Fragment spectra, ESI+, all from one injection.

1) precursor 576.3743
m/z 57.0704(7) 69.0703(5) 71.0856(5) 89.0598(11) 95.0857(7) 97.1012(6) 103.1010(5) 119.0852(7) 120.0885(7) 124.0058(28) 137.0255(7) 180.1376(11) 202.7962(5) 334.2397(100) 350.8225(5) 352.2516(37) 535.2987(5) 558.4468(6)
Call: Best ion formula, uncertain: C26H58NO10S+. The call may need more than this one scan. Retention time: 1058 s.

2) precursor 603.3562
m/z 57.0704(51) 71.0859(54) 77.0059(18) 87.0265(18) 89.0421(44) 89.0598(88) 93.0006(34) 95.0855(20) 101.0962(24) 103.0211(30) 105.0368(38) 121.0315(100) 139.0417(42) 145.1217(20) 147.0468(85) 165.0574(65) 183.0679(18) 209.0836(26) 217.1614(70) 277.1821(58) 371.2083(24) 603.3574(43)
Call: By mass alone: 101.0962 C6H13O+, 95.0855 C7H11+, 89.0598 C4H9O2+, 71.0859 C5H11+, 57.0704 C4H9+. No formula scored well. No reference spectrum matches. Retention time: 1058 s.

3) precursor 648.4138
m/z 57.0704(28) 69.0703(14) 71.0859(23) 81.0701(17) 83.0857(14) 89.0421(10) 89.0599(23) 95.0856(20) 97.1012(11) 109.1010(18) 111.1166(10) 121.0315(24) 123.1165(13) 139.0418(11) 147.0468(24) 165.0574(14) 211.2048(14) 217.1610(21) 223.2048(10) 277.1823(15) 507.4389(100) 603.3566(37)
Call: By mass alone: 111.1166 C8H15+, 109.1010 C8H13+, 97.1012 C7H13+, 95.0856 C7H11+, 89.0599 C4H9O2+, 83.0857 C6H11+, 81.0701 C6H9+, 71.0859 C5H11+, 69.0703 C5H9+, 57.0704 C4H9+. No formula scored well. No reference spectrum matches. Retention time: 1058 s.

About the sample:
Species: Roseibacterium elongatum
Mass spectrometer: Q Exactive Plus
Study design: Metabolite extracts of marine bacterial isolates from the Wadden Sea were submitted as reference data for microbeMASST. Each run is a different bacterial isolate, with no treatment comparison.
Preparation in this study: Bacterial metabolite extracts analysed on a Q Exactive Plus LC-MS/MS.
This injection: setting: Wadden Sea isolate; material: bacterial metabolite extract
Dataset: microbeMASST submission MPI Bremen
Tags: Bacteria, Metabolite extract
